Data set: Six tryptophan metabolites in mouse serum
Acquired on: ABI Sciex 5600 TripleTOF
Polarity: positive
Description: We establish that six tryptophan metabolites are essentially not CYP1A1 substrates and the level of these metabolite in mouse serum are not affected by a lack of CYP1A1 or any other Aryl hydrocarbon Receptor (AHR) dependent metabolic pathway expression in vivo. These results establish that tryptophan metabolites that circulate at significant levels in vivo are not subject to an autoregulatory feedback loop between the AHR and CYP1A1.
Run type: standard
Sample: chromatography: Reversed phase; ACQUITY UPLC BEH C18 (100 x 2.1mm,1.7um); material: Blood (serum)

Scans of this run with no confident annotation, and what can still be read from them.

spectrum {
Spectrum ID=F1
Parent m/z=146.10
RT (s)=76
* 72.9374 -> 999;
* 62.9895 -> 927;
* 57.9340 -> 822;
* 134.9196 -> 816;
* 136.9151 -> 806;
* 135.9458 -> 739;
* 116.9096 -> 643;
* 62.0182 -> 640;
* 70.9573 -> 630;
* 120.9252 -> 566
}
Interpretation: Reads as inorganic or metal-containing ion. This scan alone may not settle the call. (p = 0.78)

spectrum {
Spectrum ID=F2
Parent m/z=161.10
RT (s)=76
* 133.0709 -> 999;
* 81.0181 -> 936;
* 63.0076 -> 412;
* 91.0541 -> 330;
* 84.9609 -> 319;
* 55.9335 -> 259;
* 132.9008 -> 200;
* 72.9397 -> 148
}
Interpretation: Reads as inorganic or metal-containing ion. This scan alone may not settle the call. (p = 0.78)

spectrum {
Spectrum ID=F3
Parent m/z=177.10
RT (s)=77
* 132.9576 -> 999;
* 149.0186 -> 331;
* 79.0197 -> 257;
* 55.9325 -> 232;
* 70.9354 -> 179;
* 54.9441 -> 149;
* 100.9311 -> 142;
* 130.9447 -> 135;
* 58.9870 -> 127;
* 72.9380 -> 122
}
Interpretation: Reads as inorganic or metal-containing ion. This scan alone may not settle the call. (p = 0.78)

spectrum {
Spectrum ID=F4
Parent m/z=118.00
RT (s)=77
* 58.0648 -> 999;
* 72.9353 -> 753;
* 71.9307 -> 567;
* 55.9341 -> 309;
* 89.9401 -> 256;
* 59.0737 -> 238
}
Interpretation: Reads as inorganic or metal-containing ion. (p = 0.80)

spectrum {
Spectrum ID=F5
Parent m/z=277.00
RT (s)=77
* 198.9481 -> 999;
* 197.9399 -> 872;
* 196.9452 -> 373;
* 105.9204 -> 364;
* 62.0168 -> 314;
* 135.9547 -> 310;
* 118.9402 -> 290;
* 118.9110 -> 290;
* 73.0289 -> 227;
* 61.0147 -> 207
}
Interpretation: Reads as inorganic or metal-containing ion. This scan alone may not settle the call. (p = 0.78)

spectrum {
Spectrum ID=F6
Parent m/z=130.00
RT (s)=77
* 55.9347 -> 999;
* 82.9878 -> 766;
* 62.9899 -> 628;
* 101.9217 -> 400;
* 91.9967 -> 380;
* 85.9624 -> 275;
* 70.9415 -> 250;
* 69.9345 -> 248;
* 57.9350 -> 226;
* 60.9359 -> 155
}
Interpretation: Reads as inorganic or metal-containing ion. This scan alone may not settle the call. (p = 0.78)

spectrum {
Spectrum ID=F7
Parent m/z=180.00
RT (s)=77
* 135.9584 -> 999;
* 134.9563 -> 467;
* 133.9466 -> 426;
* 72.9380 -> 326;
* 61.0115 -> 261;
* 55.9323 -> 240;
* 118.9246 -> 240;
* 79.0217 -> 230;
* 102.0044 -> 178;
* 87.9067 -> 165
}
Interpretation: Reads as inorganic or metal-containing ion. (p = 0.80)

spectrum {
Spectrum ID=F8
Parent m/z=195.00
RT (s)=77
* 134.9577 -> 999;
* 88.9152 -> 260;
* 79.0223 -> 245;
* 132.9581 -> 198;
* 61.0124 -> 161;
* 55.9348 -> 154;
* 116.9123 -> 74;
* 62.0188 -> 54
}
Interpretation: Reads as inorganic or metal-containing ion. (p = 0.80)
